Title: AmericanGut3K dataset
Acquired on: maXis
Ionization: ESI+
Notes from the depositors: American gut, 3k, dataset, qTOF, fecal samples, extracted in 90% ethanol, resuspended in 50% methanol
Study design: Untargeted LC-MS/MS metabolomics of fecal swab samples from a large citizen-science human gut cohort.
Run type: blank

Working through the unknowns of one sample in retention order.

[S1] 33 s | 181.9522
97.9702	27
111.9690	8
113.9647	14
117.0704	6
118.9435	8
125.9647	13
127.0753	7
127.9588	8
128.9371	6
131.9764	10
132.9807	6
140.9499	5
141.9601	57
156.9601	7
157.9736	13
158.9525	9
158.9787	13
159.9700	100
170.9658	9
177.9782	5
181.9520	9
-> Reads as inorganic or metal-containing ion.

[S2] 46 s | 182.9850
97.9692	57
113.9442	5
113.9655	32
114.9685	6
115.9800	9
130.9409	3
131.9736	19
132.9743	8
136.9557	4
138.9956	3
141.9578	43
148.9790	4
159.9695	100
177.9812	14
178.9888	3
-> Reads as inorganic or metal-containing ion.

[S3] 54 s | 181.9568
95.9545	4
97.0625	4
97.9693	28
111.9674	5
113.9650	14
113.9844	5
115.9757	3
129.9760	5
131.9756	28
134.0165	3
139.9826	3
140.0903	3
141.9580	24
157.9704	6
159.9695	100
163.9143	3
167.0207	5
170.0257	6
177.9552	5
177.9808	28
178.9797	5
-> Reads as inorganic or metal-containing ion.

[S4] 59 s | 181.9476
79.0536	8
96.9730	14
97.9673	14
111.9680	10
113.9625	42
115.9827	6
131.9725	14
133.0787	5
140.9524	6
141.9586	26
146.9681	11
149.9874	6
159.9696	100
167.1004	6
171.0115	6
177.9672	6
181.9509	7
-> Reads as inorganic or metal-containing ion.

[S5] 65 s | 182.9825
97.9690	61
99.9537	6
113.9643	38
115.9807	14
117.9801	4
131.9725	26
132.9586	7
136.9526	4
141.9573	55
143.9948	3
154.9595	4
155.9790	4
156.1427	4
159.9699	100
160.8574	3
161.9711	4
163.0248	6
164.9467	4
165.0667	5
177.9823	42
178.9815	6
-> Reads as inorganic or metal-containing ion.

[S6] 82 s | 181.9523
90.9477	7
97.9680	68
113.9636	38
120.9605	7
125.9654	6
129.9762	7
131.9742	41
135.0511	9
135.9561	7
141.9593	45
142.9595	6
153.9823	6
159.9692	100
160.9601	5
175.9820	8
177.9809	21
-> Reads as inorganic or metal-containing ion.

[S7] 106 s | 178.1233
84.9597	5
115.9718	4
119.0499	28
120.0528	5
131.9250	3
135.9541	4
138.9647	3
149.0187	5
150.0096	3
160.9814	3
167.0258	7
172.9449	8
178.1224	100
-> Composition C11H16NO+; not identified further. A better scan would help confirm this.

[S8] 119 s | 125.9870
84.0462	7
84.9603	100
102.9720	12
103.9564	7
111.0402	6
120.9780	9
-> Reads as inorganic or metal-containing ion.

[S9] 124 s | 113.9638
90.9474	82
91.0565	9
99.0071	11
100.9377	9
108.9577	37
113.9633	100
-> Probably not a sample metabolite as such: iron adduct ion, FeC2H4NO+. A better scan would help confirm this.

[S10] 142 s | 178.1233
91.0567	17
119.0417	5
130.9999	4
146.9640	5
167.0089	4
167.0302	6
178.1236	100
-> Composition C11H16NO+; not identified further. A better scan would help confirm this.

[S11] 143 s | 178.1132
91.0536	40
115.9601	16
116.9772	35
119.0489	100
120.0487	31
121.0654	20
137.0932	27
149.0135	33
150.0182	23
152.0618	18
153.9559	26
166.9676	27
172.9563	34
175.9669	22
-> No confident match or formula.

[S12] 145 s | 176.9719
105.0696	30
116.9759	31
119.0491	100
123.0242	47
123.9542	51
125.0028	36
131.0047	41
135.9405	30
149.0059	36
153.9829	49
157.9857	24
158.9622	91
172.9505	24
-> Precursor loses H2O to 158.9622.

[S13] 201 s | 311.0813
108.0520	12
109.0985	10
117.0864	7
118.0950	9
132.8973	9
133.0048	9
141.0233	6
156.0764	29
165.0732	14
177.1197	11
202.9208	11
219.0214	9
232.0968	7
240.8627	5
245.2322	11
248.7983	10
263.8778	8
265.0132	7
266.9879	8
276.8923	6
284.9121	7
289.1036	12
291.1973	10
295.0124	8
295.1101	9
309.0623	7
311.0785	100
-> Best ion formula, uncertain: C12H15N4O4S+. A better scan would help confirm this.

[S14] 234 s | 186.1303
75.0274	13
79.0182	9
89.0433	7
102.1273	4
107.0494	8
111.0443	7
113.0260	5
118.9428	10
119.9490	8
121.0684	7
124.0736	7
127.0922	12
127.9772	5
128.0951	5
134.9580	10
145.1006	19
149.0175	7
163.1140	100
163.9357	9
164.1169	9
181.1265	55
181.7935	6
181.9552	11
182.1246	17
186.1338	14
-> No annotation.

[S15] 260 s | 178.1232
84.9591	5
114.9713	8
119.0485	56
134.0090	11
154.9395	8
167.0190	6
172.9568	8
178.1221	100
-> Best ion formula, uncertain: C11H16NO+.
Peaks:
  119.0485 C8H7O+ (loss of C3H9N)
  178.1221 C11H16NO+ precursor

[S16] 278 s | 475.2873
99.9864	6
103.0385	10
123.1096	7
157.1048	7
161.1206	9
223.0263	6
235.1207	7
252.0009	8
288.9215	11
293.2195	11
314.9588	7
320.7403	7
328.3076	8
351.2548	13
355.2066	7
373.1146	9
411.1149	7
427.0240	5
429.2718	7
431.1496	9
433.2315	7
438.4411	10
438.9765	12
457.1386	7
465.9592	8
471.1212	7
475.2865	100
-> Best ion formula, uncertain: C28H43O4S+. A better scan would help confirm this.

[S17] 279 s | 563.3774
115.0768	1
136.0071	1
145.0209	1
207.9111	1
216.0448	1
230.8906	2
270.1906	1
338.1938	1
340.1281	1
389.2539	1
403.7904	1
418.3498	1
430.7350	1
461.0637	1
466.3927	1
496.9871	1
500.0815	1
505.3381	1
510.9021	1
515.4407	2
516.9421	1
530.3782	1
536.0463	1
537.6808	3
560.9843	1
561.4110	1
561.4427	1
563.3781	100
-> Composition C27H56NaO10+; not identified further. This ion alone may not settle the call.

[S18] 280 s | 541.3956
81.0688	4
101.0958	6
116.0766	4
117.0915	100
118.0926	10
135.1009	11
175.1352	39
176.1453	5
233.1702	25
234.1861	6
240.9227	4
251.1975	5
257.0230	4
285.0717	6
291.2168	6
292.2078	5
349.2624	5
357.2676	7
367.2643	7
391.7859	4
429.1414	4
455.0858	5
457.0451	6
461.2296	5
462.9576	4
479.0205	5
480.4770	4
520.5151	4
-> Likely PPG (9), CC(O)COC(C)COC(C)COC(C)COC(C)COC(C)COC(C)COC(C)COC(C)CO (C27H56O10, [M+H]+). A better scan would help confirm this.
Peaks:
  81.0688 C6H9+
  101.0958 C6H13O+
  117.0915 C6H13O2+
  135.1009 C6H15O3+
  291.2168 C15H31O5+
Possible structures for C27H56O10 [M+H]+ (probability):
  0.78 PPG (9), CC(O)COC(C)COC(C)COC(C)COC(C)COC(C)COC(C)COC(C)COC(C)CO
  0.22 not listed

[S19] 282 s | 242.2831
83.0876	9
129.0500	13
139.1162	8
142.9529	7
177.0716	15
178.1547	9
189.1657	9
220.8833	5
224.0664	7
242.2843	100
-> Best ion formula, uncertain: C16H36N+. A better scan would help confirm this.
